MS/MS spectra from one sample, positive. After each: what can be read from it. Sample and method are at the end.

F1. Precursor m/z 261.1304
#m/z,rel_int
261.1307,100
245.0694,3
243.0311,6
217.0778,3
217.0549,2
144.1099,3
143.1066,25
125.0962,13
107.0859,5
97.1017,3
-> Tentatively pentaethylene glycol, OCCOCCOCCOCCOCCO or a related isomer (C10H22O6, [M+Na]+). Another ion of the same compound would help confirm this. Confidence 0.54. RT = 55 s.
Assigned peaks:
261.1307 precursor
143.1066 C8H15O2+ (loss of C2H7NaO4)
107.0859 C8H11+ (loss of C2H11NaO6)
97.1017 C7H13+ (loss of C3H9NaO6)

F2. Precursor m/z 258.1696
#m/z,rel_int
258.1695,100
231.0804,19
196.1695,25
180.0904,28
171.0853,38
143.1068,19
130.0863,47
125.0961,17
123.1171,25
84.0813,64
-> Best ion formula, uncertain: C13H24NO4+. Confidence 0.59. RT = 55 s.
Assigned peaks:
258.1695 precursor
196.1695 C12H22NO+ (loss of CH2O3)
143.1068 C8H15O2+ (loss of C5H9NO2)
130.0863 C6H12NO2+ (loss of C7H12O2)
123.1171 C9H15+ (loss of C4H9NO4)
84.0813 C5H10N+ (loss of C8H14O4)

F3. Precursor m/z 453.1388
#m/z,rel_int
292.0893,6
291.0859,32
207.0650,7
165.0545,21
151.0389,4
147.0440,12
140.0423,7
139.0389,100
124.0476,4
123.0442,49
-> Tentatively Catechin 7-O-glucopyranoside, OCC1OC(Oc2cc(O)c3c(c2)OC(c2ccc(O)c(O)c2)C(O)C3)C(O)C(O)C1O or a related isomer (C21H24O11, [M+H]+). Class: Flavonoids. Confidence 0.50. RT = 56 s.
Chance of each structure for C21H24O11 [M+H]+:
Catechin 7-O-glucopyranoside, OCC1OC(Oc2cc(O)c3c(c2)OC(c2ccc(O)c(O)c2)C(O)C3)C(O)C(O)C1O (50%)
Catechin-5-O-glucoside, OCC1OC(Oc2cc(O)cc3c2CC(O)C(c2ccc(O)c(O)c2)O3)C(O)C(O)C1O (17%)
Catechin 4'-O-glucopyranoside, OCC1OC(Oc2ccc(C3Oc4cc(O)cc(O)c4CC3O)cc2O)C(O)C(O)C1O (7%)
Catechin 3'-glucoside, OCC1OC(Oc2cc(C3Oc4cc(O)cc(O)c4CC3O)ccc2O)C(O)C(O)C1O (5%)
something else (21%)
Assigned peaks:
291.0859 C15H15O6+ (loss of C6H10O5)
207.0650 C11H11O4+
165.0545 C9H9O3+
151.0389 C8H7O3+
147.0440 C9H7O2+
139.0389 C7H7O3+
123.0442 C7H7O2+

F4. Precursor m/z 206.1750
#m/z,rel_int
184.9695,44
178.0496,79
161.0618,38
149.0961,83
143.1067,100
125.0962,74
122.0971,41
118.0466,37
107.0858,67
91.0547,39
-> Best ion formula, uncertain: C10H24NO3+. Some main peaks are unassigned, so the spectrum may be mixed. RT = 56 s

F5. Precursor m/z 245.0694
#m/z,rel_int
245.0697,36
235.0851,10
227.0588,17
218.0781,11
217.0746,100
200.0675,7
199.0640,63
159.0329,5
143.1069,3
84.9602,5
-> Likely metal adduct ion. Confidence 0.85. RT = 56 s

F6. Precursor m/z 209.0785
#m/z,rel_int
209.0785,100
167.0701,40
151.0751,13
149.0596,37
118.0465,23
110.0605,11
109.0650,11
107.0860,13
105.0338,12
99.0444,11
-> Ion C9H14NaO4+, likely [M+Na]+ of C9H14O4; structure open. A better scan would help confirm this. Confidence 0.81. RT = 57 s.
Assigned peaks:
209.0785 precursor
167.0701 C9H11O3+ (loss of H3NaO)
151.0751 C9H11O2+ (loss of H3NaO2)
149.0596 C9H9O2+ (loss of H5NaO2)
109.0650 C7H9O+ (loss of C2H5NaO3)
107.0860 C8H11+ (loss of CH3NaO4)
105.0338 C7H5O+ (loss of C2H9NaO3)
99.0444 C5H7O2+ (loss of C4H7NaO2)

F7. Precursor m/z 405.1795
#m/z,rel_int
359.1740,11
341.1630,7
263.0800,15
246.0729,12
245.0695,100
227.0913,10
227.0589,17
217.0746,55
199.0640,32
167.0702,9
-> Precursor loses CH2O2 to 359.1740. Candidate ion formulas, none certain: C16H29N4O6S+, score 0.21. RT = 57 s

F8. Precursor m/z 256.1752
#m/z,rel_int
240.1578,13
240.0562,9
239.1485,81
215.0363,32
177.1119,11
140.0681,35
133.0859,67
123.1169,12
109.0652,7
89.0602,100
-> [M+NH4]+ of C10H22O6, probably pentaethylene glycol, OCCOCCOCCOCCOCCO. Class: Organooxygen compounds. Confidence 0.79. RT = 58 s.
Chance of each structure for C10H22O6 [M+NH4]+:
pentaethylene glycol, OCCOCCOCCOCCOCCO (79%)
something else (21%)
Assigned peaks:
239.1485 C10H23O6+ (loss of NH3)
177.1119 C8H17O4+ (loss of C2H9NO2)
133.0859 C6H13O3+ (loss of C4H13NO3)
123.1169 C9H15+ (loss of CH11NO6)
109.0652 C7H9O+ (loss of C3H17NO5)
89.0602 C4H9O2+ (loss of C6H17NO4)

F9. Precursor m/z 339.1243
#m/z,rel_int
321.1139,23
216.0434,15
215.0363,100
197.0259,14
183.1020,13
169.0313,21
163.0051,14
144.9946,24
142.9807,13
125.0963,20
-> Likely iron adduct ion: FeC16H27O4+. Confidence 0.82. RT = 59 s

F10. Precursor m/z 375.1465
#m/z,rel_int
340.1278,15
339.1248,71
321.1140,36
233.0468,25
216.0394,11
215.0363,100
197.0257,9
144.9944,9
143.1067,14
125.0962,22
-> Precursor loses 2 H2O to 339.1248, 3 H2O to 321.1140. Small ions: 143.1067 C8H15O2+. RT = 60 s

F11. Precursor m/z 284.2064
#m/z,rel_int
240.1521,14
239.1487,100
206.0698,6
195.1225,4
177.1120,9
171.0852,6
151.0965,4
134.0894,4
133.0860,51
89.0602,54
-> Tentatively 3,6,9,12,15-Pentaoxaheptadecan-1-ol, CCOCCOCCOCCOCCOCCO (C12H26O6, [M+NH4]+). Class: Organooxygen compounds. Confidence 0.54. RT = 60 s.
Chance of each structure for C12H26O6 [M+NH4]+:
3,6,9,12,15-Pentaoxaheptadecan-1-ol, CCOCCOCCOCCOCCOCCO (54%)
something else (46%)
Assigned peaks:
239.1487 C10H23O6+ (loss of C2H7N)
151.0965 C6H15O4+ (loss of C6H15NO2)
133.0860 C6H13O3+ (loss of C6H17NO3)
89.0602 C4H9O2+ (loss of C8H21NO4)

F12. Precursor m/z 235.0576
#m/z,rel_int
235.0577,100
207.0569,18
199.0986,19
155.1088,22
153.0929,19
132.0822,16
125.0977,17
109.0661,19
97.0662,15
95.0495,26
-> Ion C10H12NaO5+, likely [M+Na]+ of C10H12O5; structure open. RT = 60 s

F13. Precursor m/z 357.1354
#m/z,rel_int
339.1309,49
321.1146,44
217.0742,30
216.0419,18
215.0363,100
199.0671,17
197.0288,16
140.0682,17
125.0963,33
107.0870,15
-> Likely calcium adduct ion: CaC17H26O4Na+. Confidence 0.53. RT = 60 s

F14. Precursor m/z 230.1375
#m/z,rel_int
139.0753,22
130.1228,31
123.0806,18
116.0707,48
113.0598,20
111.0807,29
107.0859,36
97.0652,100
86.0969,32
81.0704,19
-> Best ion formula, uncertain: C11H20NO4+. Confidence 0.79. RT = 61 s.
Assigned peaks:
139.0753 C8H11O2+ (loss of C3H9NO2)
113.0598 C6H9O2+ (loss of C5H11NO2)
111.0807 C7H11O+ (loss of C4H9NO3)
107.0859 C8H11+ (loss of C3H9NO4)
97.0652 C6H9O+ (loss of C5H11NO3)
81.0704 C6H9+ (loss of C5H11NO4)

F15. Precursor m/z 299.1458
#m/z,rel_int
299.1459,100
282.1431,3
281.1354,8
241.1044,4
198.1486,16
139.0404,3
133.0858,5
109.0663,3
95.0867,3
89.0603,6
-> Best ion formula, uncertain: C13H24NaO6+. A better scan would help confirm this. RT = 61 s

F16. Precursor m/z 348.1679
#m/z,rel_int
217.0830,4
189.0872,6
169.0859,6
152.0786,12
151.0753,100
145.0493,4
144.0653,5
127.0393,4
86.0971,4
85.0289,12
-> Small ions: 144.0653 C6H10NO3+, 85.0289 C4H5O2+. RT = 61 s

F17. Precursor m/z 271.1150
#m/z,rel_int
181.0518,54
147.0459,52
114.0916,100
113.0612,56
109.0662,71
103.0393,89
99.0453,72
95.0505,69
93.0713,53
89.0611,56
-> Small ions: 114.0916 C6H12NO+, 103.0393 C4H7O3+. RT = 63 s

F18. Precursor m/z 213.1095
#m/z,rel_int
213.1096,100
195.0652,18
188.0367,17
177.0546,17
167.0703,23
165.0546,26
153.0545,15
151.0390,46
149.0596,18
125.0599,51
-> Best ion formula, uncertain: C9H18NaO4+. This spectrum alone may not be enough to confirm it. Some main peaks are unassigned, so the spectrum may be mixed. RT = 64 s

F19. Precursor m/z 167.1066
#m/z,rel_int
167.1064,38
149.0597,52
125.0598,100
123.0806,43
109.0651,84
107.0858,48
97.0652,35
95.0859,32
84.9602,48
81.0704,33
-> Ion C10H15O2+, likely [M+H]+ of C10H14O2; structure open. Confidence 0.82. RT = 64 s.
Assigned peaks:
167.1064 precursor
125.0598 C7H9O2+ (loss of C3H6)
109.0651 C7H9O+ (loss of C3H6O)
107.0858 C8H11+ (loss of C2H4O2)
97.0652 C6H9O+ (loss of C4H6O)
95.0859 C7H11+ (loss of C3H4O2)
81.0704 C6H9+ (loss of C4H6O2)

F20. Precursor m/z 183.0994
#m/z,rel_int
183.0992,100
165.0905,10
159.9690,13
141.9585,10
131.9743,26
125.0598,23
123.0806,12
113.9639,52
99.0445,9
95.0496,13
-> Small ions: 125.0598 C7H9O2+. RT = 65 s

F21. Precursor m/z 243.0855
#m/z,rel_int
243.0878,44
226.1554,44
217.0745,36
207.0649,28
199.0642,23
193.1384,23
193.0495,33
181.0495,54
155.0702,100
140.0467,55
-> Tentatively 2,3-dihydroxy-1-(4-hydroxy-3,5-dimethoxyphenyl)propan-1-one, COc1cc(C(=O)C(O)CO)cc(OC)c1O (C11H14O6, [M+H]+). Confidence 0.55. RT = 66 s.
Chance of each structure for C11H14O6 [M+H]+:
2,3-dihydroxy-1-(4-hydroxy-3,5-dimethoxyphenyl)propan-1-one, COc1cc(C(=O)C(O)CO)cc(OC)c1O (55%)
methyl 2-hydroxy-2-(4-hydroxy-3,5-dimethoxyphenyl)acetate, COC(=O)C(O)c1cc(OC)c(O)c(OC)c1 (4%)
syringylglycerol, COc1cc(C(=O)OCCO)cc(OC)c1O (3%)
something else (38%)
Assigned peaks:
243.0878 precursor
207.0649 C11H11O4+ (loss of 2 H2O)
193.0495 C10H9O4+ (loss of CH6O2)
181.0495 C9H9O4+ (loss of C2H6O2)
155.0702 C8H11O3+ (loss of C3H4O3)
140.0467 C7H8O3+•

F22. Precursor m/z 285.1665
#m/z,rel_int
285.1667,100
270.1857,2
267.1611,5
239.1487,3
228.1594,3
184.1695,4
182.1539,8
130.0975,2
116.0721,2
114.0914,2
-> Small ions: 130.0975 C5H12N3O+. RT = 67 s

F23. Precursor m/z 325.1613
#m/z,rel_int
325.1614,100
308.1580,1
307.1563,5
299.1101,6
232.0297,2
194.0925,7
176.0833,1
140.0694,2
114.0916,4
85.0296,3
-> Best ion formula, uncertain: C15H26NaO6+. A better scan would help confirm this. RT = 68 s

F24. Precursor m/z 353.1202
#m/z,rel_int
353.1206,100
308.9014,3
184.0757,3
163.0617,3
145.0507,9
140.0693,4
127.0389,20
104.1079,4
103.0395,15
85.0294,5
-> Best ion formula, uncertain: C15H22NaO8+. A better scan would help confirm this. Confidence 0.76. RT = 69 s.
Assigned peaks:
353.1206 precursor
127.0389 C6H7O3+
103.0395 C4H7O3+
85.0294 C4H5O2+

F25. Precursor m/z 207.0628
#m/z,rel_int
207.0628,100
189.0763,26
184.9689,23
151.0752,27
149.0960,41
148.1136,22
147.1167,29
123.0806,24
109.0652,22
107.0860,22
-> The ion is C9H12NaO4+. Another ion of the same compound would help confirm this. RT = 69 s

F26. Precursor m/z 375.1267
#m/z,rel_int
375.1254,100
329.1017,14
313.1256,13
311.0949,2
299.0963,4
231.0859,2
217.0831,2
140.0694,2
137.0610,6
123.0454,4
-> The ion is C14H24NaO10+. A better scan would help confirm this. RT = 69 s

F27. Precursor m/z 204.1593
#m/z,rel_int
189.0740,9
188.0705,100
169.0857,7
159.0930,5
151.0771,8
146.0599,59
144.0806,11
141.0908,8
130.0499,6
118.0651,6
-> Best ion formula, uncertain: C10H22NO3+. A better scan would help confirm this. Some main peaks are unassigned, so the spectrum may be mixed. RT = 70 s

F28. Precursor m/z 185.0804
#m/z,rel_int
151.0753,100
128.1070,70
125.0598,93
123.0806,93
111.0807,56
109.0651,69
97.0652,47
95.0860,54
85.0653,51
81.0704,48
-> Ion C9H13O4+, likely [M+H]+ of C9H12O4; structure open. Confidence 0.75. RT = 72 s.
Assigned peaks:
125.0598 C7H9O2+ (loss of C2H4O2)
111.0807 C7H11O+ (loss of C2H2O3)
109.0651 C7H9O+ (loss of C2H4O3)
97.0652 C6H9O+ (loss of C3H4O3)
95.0860 C7H11+ (loss of C2H2O4)
85.0653 C5H9O+ (loss of C4H4O3)
81.0704 C6H9+ (loss of C3H4O4)

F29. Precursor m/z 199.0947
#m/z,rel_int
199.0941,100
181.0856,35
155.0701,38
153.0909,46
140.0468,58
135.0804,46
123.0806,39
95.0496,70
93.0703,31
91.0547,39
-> Small ions: 155.0701 C8H11O3+. RT = 72 s

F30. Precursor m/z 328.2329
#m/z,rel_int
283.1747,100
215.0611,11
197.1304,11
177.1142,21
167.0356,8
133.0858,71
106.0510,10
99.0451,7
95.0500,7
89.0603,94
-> Best ion formula, uncertain: C14H34NO7+. Class: Organooxygen compounds. Confidence 0.90. RT = 72 s.
Assigned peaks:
283.1747 C12H27O7+ (loss of C2H7N)
177.1142 C11H15NO+•
133.0858 C6H13O3+ (loss of C8H21NO4)
95.0500 C6H7O+
89.0603 C4H9O2+

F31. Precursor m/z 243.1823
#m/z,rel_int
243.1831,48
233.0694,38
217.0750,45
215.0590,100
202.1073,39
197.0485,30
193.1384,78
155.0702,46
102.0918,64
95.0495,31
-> Small ions: 102.0918 C5H12NO+. RT = 72 s

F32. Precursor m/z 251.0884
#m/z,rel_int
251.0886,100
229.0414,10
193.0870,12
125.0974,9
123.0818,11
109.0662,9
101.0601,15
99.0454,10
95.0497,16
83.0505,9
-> The ion is C11H16NaO5+. Another ion of the same compound would help confirm this. RT = 73 s

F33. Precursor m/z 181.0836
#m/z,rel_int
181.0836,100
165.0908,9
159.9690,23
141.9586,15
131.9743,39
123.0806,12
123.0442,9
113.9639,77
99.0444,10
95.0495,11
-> The ion is C8H14NaO3+. Another ion of the same compound would help confirm this. Some main peaks are unassigned, so the spectrum may be mixed. RT = 74 s

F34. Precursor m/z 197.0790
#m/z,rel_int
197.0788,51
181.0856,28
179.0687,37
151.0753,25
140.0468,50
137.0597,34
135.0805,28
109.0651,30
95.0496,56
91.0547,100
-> Best ion formula, uncertain: C8H14NaO4+. Confidence 0.87. RT = 75 s.
Assigned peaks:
197.0788 precursor
179.0687 C8H12NaO3+ (loss of H2O)
137.0597 C8H9O2+ (loss of H5NaO2)
109.0651 C7H9O+ (loss of CH5NaO3)
95.0496 C6H7O+ (loss of C2H7NaO3)
91.0547 C7H7+ (loss of CH7NaO4)

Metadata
Listed for the study as a whole: Homo sapiens, environmental samples
MS platform: Orbitrap (Q-Exactive)
Study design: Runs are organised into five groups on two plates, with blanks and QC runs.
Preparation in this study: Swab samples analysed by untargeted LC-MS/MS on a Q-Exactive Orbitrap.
This injection: material: swab
